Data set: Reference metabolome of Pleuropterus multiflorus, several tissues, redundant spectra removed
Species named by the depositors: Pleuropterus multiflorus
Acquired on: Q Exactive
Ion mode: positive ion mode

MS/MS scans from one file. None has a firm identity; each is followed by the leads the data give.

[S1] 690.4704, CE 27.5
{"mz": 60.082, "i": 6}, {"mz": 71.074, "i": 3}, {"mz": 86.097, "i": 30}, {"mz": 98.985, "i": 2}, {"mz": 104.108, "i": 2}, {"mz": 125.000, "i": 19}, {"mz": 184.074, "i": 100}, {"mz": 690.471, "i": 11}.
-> Tentative formulas, best first: C36H69NO9P+ (score 0.74, explains 91%). If right, neutral C36H68NO9P, [M+H]+. If C36H69NO9P+: assigned ions: 184.074 C5H15NO4P+, 125.000 C2H6O4P+, 86.097 C5H12N+, 60.082 C3H10N+. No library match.

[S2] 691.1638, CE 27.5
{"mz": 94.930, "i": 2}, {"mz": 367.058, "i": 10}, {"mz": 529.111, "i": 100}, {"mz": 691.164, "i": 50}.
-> Mass differences fit C6H10O5 to 529.111, C12H20O10 to 367.058. No formula scored well. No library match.

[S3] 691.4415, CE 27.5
{"mz": 55.055, "i": 33} <C4H7+>, {"mz": 67.055, "i": 96} <C5H7+>, {"mz": 69.034, "i": 29} <C4H5O+>, {"mz": 79.055, "i": 55} <C6H7+>, {"mz": 81.034, "i": 56} <C5H5O+>, {"mz": 81.071, "i": 100} <C6H9+>, {"mz": 83.050, "i": 24} <C5H7O+>, {"mz": 91.055, "i": 47} <C7H7+>, {"mz": 93.070, "i": 68} <C7H9+>, {"mz": 95.086, "i": 44} <C7H11+>, {"mz": 105.070, "i": 36} <C8H9+>, {"mz": 107.086, "i": 31} <C8H11+>, {"mz": 121.101, "i": 25} <C9H13+>, {"mz": 691.437, "i": 38} <C39H63O10+ precursor>.
-> Tentative composition C39H63O10+.

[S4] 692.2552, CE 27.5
{"mz": 71.050, "i": 7} <C4H7O+>, {"mz": 85.029, "i": 8} <C4H5O2+>, {"mz": 139.039, "i": 5} <C7H7O3+>, {"mz": 163.039, "i": 4}, {"mz": 218.118, "i": 4}, {"mz": 258.113, "i": 4}, {"mz": 269.081, "i": 6} <C16H13O4+>, {"mz": 327.086, "i": 6} <C18H15O6+>, {"mz": 342.133, "i": 4}, {"mz": 366.134, "i": 16} <C21H20NO5+>, {"mz": 384.144, "i": 100} <C21H22NO6+>, {"mz": 528.187, "i": 4}, {"mz": 546.197, "i": 7} <C27H32NO11+>, {"mz": 692.255, "i": 7} <C33H42NO15+ precursor>.
-> Tentative composition C33H42NO15+.

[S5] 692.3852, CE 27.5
{"mz": 67.055, "i": 58} <C5H7+>, {"mz": 79.055, "i": 52} <C6H7+>, {"mz": 81.034, "i": 45} <C5H5O+>, {"mz": 81.071, "i": 69} <C6H9+>, {"mz": 91.055, "i": 30} <C7H7+>, {"mz": 93.070, "i": 55} <C7H9+>, {"mz": 107.086, "i": 35} <C8H11+>, {"mz": 163.112, "i": 32} <C11H15O+>, {"mz": 269.175, "i": 29} <C15H25O4+>, {"mz": 459.274, "i": 32}, {"mz": 477.285, "i": 98}, {"mz": 495.295, "i": 100} <C27H43O8+>, {"mz": 621.327, "i": 50} <C33H49O11+>, {"mz": 639.338, "i": 39} <C33H51O12+>.
-> A weak lead: MGDG 24:4;O4, C33H54O14, [M+NH4]+.

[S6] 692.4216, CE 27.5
{"mz": 67.055, "i": 47} <C5H7+>, {"mz": 71.050, "i": 14} <C4H7O+>, {"mz": 79.055, "i": 19} <C6H7+>, {"mz": 81.071, "i": 70} <C6H9+>, {"mz": 91.055, "i": 17} <C7H7+>, {"mz": 93.070, "i": 30} <C7H9+>, {"mz": 95.086, "i": 12} <C7H11+>, {"mz": 107.086, "i": 19} <C8H11+>, {"mz": 133.101, "i": 12} <C10H13+>, {"mz": 149.133, "i": 19} <C11H17+>, {"mz": 269.175, "i": 21} <C15H25O4+>, {"mz": 437.290, "i": 44} <C25H41O6+>, {"mz": 463.306, "i": 100}, {"mz": 495.333, "i": 45} <C28H47O7+>.
-> Tentative composition C34H62NO13+.

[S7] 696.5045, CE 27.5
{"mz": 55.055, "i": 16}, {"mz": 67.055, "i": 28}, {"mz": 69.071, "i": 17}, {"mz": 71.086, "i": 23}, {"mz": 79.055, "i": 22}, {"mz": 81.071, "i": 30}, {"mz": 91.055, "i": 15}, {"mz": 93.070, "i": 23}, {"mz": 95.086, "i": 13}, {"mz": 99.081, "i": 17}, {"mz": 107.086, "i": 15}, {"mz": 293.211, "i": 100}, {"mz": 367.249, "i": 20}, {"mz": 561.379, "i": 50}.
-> Tentative formulas, best first: C39H70NO9+ (score 0.57, explains 76%). If right, neutral C39H69NO9, [M+H]+. If C39H70NO9+: assigned ions: 367.249 C21H35O5+, 293.211 C18H29O3+, 107.086 C8H11+, 99.081 C6H11O+, 95.086 C7H11+, 93.070 C7H9+, 91.055 C7H7+, 81.071 C6H9+, 79.055 C6H7+, 71.086 C5H11+, 69.071 C5H9+, 67.055 C5H7+, 55.055 C4H7+. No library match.

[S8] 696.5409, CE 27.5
{"mz": 67.055, "i": 11} <C5H7+>, {"mz": 69.071, "i": 8} <C5H9+>, {"mz": 79.055, "i": 9} <C6H7+>, {"mz": 81.071, "i": 10} <C6H9+>, {"mz": 91.055, "i": 9} <C7H7+>, {"mz": 93.070, "i": 9} <C7H9+>, {"mz": 94.066, "i": 19} <C6H8N+>, {"mz": 95.074, "i": 8}, {"mz": 95.086, "i": 7} <C7H11+>, {"mz": 262.253, "i": 100} <C18H32N+>, {"mz": 516.478, "i": 32} <C34H62NO2+>, {"mz": 518.493, "i": 8} <C34H64NO2+>, {"mz": 534.489, "i": 7} <C34H64NO3+>, {"mz": 696.543, "i": 7} <C40H74NO8+ precursor>.
-> A weak lead: HexCer 34:3;O2, C40H73NO8, [M+H]+.

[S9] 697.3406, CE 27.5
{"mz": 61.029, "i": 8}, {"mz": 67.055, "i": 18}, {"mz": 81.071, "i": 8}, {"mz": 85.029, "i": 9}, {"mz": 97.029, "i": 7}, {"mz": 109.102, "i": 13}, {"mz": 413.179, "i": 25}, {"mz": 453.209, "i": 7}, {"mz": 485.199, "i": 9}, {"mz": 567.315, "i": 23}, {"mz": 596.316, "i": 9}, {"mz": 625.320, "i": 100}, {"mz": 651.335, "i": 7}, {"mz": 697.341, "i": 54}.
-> By mass alone: 109.102 C8H13+, 97.029 C5H5O2+, 85.029 C4H5O2+, 81.071 C6H9+. Tentative formulas, best first: C33H54NaO14+ (score 0.30, explains 86%). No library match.

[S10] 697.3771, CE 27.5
{"mz": 61.029, "i": 4} <C2H5O2+>, {"mz": 67.055, "i": 5} <C5H7+>, {"mz": 69.034, "i": 3} <C4H5O+>, {"mz": 71.050, "i": 3} <C4H7O+>, {"mz": 81.071, "i": 7} <C6H9+>, {"mz": 85.029, "i": 5} <C4H5O2+>, {"mz": 91.040, "i": 3} <C3H7O3+>, {"mz": 91.055, "i": 3} <C7H7+>, {"mz": 93.071, "i": 4} <C7H9+>, {"mz": 97.029, "i": 4} <C5H5O2+>, {"mz": 453.210, "i": 8} <C21H34NaO9+>, {"mz": 485.237, "i": 7}, {"mz": 625.320, "i": 3} <C30H50NaO12+>, {"mz": 697.377, "i": 100} <C34H58NaO13+ precursor>.
-> Tentative composition C34H58NaO13+.

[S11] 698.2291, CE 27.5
{"mz": 85.029, "i": 17} <C4H5O2+>, {"mz": 118.065, "i": 11}, {"mz": 130.065, "i": 100}, {"mz": 144.081, "i": 36}, {"mz": 172.076, "i": 35} <C11H10NO+>, {"mz": 174.092, "i": 23} <C11H12NO+>, {"mz": 190.086, "i": 75} <C11H12NO2+>, {"mz": 197.045, "i": 35} <C9H9O5+>, {"mz": 209.045, "i": 9} <C10H9O5+>, {"mz": 221.044, "i": 19} <C11H9O5+>, {"mz": 223.060, "i": 26} <C11H11O5+>, {"mz": 239.055, "i": 14} <C11H11O6+>, {"mz": 241.071, "i": 13} <C11H13O6+>, {"mz": 257.066, "i": 22} <C11H13O7+>.
-> Tentative composition C31H40NO17+.

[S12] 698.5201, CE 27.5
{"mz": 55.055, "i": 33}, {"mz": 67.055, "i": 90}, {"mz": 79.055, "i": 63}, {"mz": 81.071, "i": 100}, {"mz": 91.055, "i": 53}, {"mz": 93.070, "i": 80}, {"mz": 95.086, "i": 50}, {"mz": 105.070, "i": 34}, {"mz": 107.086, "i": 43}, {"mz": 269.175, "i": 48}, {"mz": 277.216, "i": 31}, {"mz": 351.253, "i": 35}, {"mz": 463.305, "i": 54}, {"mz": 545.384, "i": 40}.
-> By mass alone: 107.086 C8H11+, 105.070 C8H9+, 95.086 C7H11+, 93.070 C7H9+, 91.055 C7H7+, 81.071 C6H9+, 79.055 C6H7+. Often a marker: 91.055 (benzyl or tropylium); isomers are possible. No formula scored well. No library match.

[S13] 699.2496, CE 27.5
{"mz": 81.034, "i": 100} <C5H5O+>, {"mz": 81.071, "i": 39} <C6H9+>, {"mz": 91.055, "i": 41} <C7H7+>, {"mz": 93.071, "i": 36} <C7H9+>, {"mz": 155.034, "i": 54} <C7H7O4+>, {"mz": 185.045, "i": 55} <C8H9O5+>, {"mz": 207.138, "i": 39} <C13H19O2+>, {"mz": 289.144, "i": 41} <C17H21O4+>, {"mz": 307.154, "i": 56} <C17H23O5+>, {"mz": 319.154, "i": 79} <C18H23O5+>, {"mz": 335.150, "i": 58} <C18H23O6+>, {"mz": 353.160, "i": 37} <C18H25O7+>, {"mz": 361.165, "i": 43} <C20H25O6+>, {"mz": 523.218, "i": 73} <C26H35O11+>.
-> Tentative composition C32H43O17+.

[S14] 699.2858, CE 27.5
{"mz": 85.029, "i": 10} <C4H5O2+>, {"mz": 119.086, "i": 12} <C9H11+>, {"mz": 133.101, "i": 10} <C10H13+>, {"mz": 135.117, "i": 13} <C10H15+>, {"mz": 147.117, "i": 69} <C11H15+>, {"mz": 169.050, "i": 9} <C8H9O4+>, {"mz": 173.133, "i": 12} <C13H17+>, {"mz": 179.034, "i": 13} <C9H7O4+>, {"mz": 197.045, "i": 42} <C9H9O5+>, {"mz": 211.060, "i": 9} <C10H11O5+>, {"mz": 221.045, "i": 13} <C11H9O5+>, {"mz": 301.107, "i": 17} <C17H17O5+>, {"mz": 357.170, "i": 100} <C21H25O5+>, {"mz": 375.180, "i": 87} <C21H27O6+>.
-> Tentative composition C33H47O16+.
Candidates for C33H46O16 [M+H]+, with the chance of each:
borapetoside D, COC(=O)C1=CCCC2C(C)(CC(OC3OC(COC4OC(CO)C(O)C(O)C4O)C(O)C(O)C3O)c3ccoc3)C3CC(OC3=O)C12C (0.38)
COC(=O)C1=CCCC2C3(C)CC(c4ccoc4)OC(=O)C3CC(OC3OC(CO)C(OC4OC(CO)C(O)C(O)C4O)C(O)C3O)C12C (0.04)
something else (0.58)

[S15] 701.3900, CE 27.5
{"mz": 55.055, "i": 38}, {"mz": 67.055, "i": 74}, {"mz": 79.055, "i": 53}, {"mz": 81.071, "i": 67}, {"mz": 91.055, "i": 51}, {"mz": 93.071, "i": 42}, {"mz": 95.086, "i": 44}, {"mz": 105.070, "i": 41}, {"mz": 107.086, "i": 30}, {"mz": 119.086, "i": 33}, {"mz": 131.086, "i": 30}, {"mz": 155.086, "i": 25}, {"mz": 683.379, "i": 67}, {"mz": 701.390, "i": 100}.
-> Mass differences fit H2O to 683.379. By mass alone: 155.086 C12H11+, 131.086 C10H11+, 119.086 C9H11+, 107.086 C8H11+, 105.070 C8H9+, 95.086 C7H11+, 93.071 C7H9+, 91.055 C7H7+, 81.071 C6H9+, 79.055 C6H7+. Often a marker: 91.055 (benzyl or tropylium); isomers are possible. No formula scored well. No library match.

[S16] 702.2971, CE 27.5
{"mz": 67.055, "i": 15} <C5H7+>, {"mz": 71.050, "i": 16} <C4H7O+>, {"mz": 81.034, "i": 24} <C5H5O+>, {"mz": 81.071, "i": 19} <C6H9+>, {"mz": 91.055, "i": 13} <C7H7+>, {"mz": 109.029, "i": 11} <C6H5O2+>, {"mz": 147.044, "i": 11} <C9H7O2+>, {"mz": 193.050, "i": 21} <C10H9O4+>, {"mz": 197.045, "i": 11} <C9H9O5+>, {"mz": 211.060, "i": 70} <C10H11O5+>, {"mz": 319.154, "i": 27} <C18H23O5+>, {"mz": 361.164, "i": 24} <C20H25O6+>, {"mz": 487.197, "i": 16}, {"mz": 523.218, "i": 100} <C26H35O11+>.
-> Tentative composition C32H48NO16+.

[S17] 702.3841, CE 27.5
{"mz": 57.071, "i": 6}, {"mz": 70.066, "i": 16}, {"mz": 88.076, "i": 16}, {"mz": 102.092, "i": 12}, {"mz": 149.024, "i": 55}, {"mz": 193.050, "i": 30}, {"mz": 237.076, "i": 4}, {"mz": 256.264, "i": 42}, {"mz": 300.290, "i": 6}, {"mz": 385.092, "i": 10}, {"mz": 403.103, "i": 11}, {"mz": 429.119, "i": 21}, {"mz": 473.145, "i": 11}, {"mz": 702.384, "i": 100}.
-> Tentative formulas, best first: C38H56NO11+ (score 0.70, explains 85%). If right, neutral C38H55NO11, [M+H]+. If C38H56NO11+: fragment formulas: 473.145 C24H25O10+, 429.119 C22H21O9+, 403.103 C20H19O9+, 385.092 C20H17O8+, 300.290 C18H38NO2+, 256.264 C16H34NO+, 237.076 C12H13O5+, 193.050 C10H9O4+, 149.024 C8H5O3+, 102.092 C5H12NO+, 88.076 C4H10NO+, 70.066 C4H8N+, 57.071 C4H9+. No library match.

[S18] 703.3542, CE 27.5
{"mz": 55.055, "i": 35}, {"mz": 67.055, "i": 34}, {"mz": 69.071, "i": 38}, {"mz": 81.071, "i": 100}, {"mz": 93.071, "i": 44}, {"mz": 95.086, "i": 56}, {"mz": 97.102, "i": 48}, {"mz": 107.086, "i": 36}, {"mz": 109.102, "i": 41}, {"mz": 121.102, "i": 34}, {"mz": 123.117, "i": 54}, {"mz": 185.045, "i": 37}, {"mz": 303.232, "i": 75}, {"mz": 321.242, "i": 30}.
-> Tentative formulas, best first: C34H55O15+ (score 0.63, explains 86%). If right, neutral C34H54O15, [M+H]+. If C34H55O15+: fragments: 321.242 C20H33O3+, 303.232 C20H31O2+, 185.045 C8H9O5+, 123.117 C9H15+, 121.102 C9H13+, 109.102 C8H13+, 107.086 C8H11+, 97.102 C7H13+, 95.086 C7H11+, 93.071 C7H9+, 81.071 C6H9+, 69.071 C5H9+, 67.055 C5H7+, 55.055 C4H7+. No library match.

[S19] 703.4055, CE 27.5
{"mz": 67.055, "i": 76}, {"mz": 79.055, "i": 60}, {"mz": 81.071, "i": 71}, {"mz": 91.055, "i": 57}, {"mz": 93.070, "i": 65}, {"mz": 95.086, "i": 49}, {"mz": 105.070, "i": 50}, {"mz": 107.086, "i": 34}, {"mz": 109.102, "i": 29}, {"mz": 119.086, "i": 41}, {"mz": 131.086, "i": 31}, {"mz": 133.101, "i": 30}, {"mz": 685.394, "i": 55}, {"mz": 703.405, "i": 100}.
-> By mass alone: 133.101 C10H13+, 131.086 C10H11+, 119.086 C9H11+, 109.102 C8H13+, 107.086 C8H11+, 105.070 C8H9+, 95.086 C7H11+, 93.070 C7H9+, 91.055 C7H7+, 81.071 C6H9+, 79.055 C6H7+. Often a marker: 91.055 (benzyl or tropylium); isomers are possible. No formula scored well. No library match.

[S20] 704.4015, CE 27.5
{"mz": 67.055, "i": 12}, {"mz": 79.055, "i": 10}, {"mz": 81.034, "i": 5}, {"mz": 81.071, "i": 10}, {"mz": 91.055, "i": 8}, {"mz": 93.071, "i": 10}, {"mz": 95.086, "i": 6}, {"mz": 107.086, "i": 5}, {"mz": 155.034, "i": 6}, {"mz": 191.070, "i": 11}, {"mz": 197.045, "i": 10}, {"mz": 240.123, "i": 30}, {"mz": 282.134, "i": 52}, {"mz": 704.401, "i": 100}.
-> Tentative formulas, best first: C38H58NO11+ (score 0.50, explains 91%). If C38H58NO11+: fragments: 282.134 C14H20NO5+, 240.123 C12H18NO4+, 197.045 C9H9O5+, 191.070 C11H11O3+, 155.034 C7H7O4+, 107.086 C8H11+, 95.086 C7H11+, 93.071 C7H9+, 91.055 C7H7+, 81.071 C6H9+, 81.034 C5H5O+, 79.055 C6H7+, 67.055 C5H7+. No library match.

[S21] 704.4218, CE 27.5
{"mz": 67.055, "i": 40} <C5H7+>, {"mz": 71.050, "i": 14} <C4H7O+>, {"mz": 79.055, "i": 36} <C6H7+>, {"mz": 81.071, "i": 50} <C6H9+>, {"mz": 91.055, "i": 29} <C7H7+>, {"mz": 93.070, "i": 33} <C7H9+>, {"mz": 95.086, "i": 15} <C7H11+>, {"mz": 105.070, "i": 20} <C8H9+>, {"mz": 107.086, "i": 13} <C8H11+>, {"mz": 133.101, "i": 13} <C10H13+>, {"mz": 147.117, "i": 13} <C11H15+>, {"mz": 449.290, "i": 23} <C26H41O6+>, {"mz": 475.306, "i": 100}, {"mz": 507.332, "i": 19} <C29H47O7+>.
-> Composition C35H62NO13+; not identified further.

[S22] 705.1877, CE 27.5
{"mz": 61.029, "i": 3}, {"mz": 69.034, "i": 7} <C4H5O+>, {"mz": 81.034, "i": 3}, {"mz": 85.029, "i": 25} <C4H5O2+>, {"mz": 97.029, "i": 8} <C5H5O2+>, {"mz": 123.044, "i": 4}, {"mz": 127.039, "i": 5} <C6H7O3+>, {"mz": 145.050, "i": 8} <C6H9O4+>, {"mz": 151.039, "i": 6} <C8H7O3+>, {"mz": 169.050, "i": 9} <C8H9O4+>, {"mz": 179.034, "i": 14} <C9H7O4+>, {"mz": 185.045, "i": 8} <C8H9O5+>, {"mz": 197.045, "i": 100} <C9H9O5+>, {"mz": 359.097, "i": 13} <C15H19O10+>.
-> Tentative composition C29H37O20+.

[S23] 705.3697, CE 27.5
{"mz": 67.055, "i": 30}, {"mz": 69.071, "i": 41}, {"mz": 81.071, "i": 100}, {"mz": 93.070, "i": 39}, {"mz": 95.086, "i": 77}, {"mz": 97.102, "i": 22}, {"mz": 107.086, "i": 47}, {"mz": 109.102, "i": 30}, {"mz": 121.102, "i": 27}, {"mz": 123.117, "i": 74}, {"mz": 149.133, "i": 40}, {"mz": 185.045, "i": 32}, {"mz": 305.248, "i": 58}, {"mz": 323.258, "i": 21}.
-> Tentative formulas, best first: C34H57O15+ (score 0.70, explains 92%). If right, neutral C34H56O15, [M+H]+. If C34H57O15+: fragments: 323.258 C20H35O3+, 305.248 C20H33O2+, 185.045 C8H9O5+, 149.133 C11H17+, 123.117 C9H15+, 121.102 C9H13+, 109.102 C8H13+, 107.086 C8H11+, 97.102 C7H13+, 95.086 C7H11+, 93.070 C7H9+, 81.071 C6H9+, 69.071 C5H9+, 67.055 C5H7+. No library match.

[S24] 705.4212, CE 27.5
{"mz": 67.055, "i": 72} <C5H7+>, {"mz": 79.055, "i": 52} <C6H7+>, {"mz": 81.071, "i": 77} <C6H9+>, {"mz": 91.055, "i": 48} <C7H7+>, {"mz": 93.070, "i": 57} <C7H9+>, {"mz": 95.086, "i": 57} <C7H11+>, {"mz": 105.070, "i": 53} <C8H9+>, {"mz": 119.086, "i": 44} <C9H11+>, {"mz": 131.086, "i": 38} <C10H11+>, {"mz": 133.101, "i": 35} <C10H13+>, {"mz": 145.101, "i": 38} <C11H13+>, {"mz": 529.389, "i": 100} <C33H53O5+>, {"mz": 687.410, "i": 40} <C39H59O10+>, {"mz": 705.420, "i": 85} <C39H61O11+ precursor>.
-> Tentative composition C39H61O11+.

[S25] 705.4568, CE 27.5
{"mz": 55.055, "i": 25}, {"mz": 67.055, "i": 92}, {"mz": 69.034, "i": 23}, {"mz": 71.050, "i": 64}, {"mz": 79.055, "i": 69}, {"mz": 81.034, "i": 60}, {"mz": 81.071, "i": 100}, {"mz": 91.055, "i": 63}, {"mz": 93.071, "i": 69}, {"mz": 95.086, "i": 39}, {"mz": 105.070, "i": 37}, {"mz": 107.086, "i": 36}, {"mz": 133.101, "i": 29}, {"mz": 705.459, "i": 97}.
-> By mass alone: 133.101 C10H13+, 107.086 C8H11+, 105.070 C8H9+, 95.086 C7H11+, 93.071 C7H9+, 91.055 C7H7+, 81.071 C6H9+, 81.034 C5H5O+, 79.055 C6H7+. Often a marker: 91.055 (benzyl or tropylium); isomers are possible. No formula scored well. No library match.

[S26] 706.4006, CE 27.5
{"mz": 67.055, "i": 49} <C5H7+>, {"mz": 79.055, "i": 32} <C6H7+>, {"mz": 81.071, "i": 71} <C6H9+>, {"mz": 93.071, "i": 40} <C7H9+>, {"mz": 95.086, "i": 35} <C7H11+>, {"mz": 107.086, "i": 33} <C8H11+>, {"mz": 135.117, "i": 51} <C10H15+>, {"mz": 145.101, "i": 28} <C11H13+>, {"mz": 163.112, "i": 68} <C11H15O+>, {"mz": 227.128, "i": 74} <C12H19O4+>, {"mz": 283.154, "i": 26} <C15H23O5+>, {"mz": 451.269, "i": 76} <C25H39O7+>, {"mz": 477.285, "i": 100}, {"mz": 509.312, "i": 70} <C28H45O8+>.
-> Composition C34H60NO14+; not identified further.

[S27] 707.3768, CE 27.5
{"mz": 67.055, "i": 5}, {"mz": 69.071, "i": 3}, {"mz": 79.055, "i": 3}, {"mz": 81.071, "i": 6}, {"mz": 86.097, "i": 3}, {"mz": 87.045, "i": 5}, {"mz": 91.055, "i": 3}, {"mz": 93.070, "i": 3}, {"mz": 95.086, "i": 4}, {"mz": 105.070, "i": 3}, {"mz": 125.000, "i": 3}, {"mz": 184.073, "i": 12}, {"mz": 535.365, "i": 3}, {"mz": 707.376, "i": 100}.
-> By mass alone: 105.070 C8H9+, 95.086 C7H11+, 93.070 C7H9+, 91.055 C7H7+, 87.045 C4H7O2+, 86.097 C5H12N+, 81.071 C6H9+, 79.055 C6H7+. Often a marker: 91.055 (benzyl or tropylium); isomers are possible. No formula scored well. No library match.

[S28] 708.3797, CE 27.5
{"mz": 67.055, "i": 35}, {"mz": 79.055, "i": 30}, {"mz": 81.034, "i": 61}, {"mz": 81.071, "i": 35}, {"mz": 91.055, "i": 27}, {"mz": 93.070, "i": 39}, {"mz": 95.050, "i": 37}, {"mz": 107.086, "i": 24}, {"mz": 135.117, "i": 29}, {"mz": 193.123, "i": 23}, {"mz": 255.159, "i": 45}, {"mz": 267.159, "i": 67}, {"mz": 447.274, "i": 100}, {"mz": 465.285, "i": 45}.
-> By mass alone: 135.117 C10H15+, 107.086 C8H11+, 95.050 C6H7O+, 93.070 C7H9+, 91.055 C7H7+, 81.071 C6H9+, 81.034 C5H5O+, 79.055 C6H7+. Often a marker: 91.055 (benzyl or tropylium); isomers are possible. No formula scored well. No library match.

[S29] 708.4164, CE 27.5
{"mz": 67.055, "i": 34} <C5H7+>, {"mz": 79.055, "i": 21} <C6H7+>, {"mz": 81.034, "i": 52} <C5H5O+>, {"mz": 81.071, "i": 53} <C6H9+>, {"mz": 83.086, "i": 21} <C6H11+>, {"mz": 91.055, "i": 23} <C7H7+>, {"mz": 93.070, "i": 25} <C7H9+>, {"mz": 193.122, "i": 20} <C12H17O2+>, {"mz": 267.159, "i": 58} <C15H23O4+>, {"mz": 269.175, "i": 28} <C15H25O4+>, {"mz": 453.285, "i": 21} <C25H41O7+>, {"mz": 461.290, "i": 100}, {"mz": 479.300, "i": 26}, {"mz": 511.327, "i": 31} <C28H47O8+>.
-> Tentative composition C34H62NO14+.
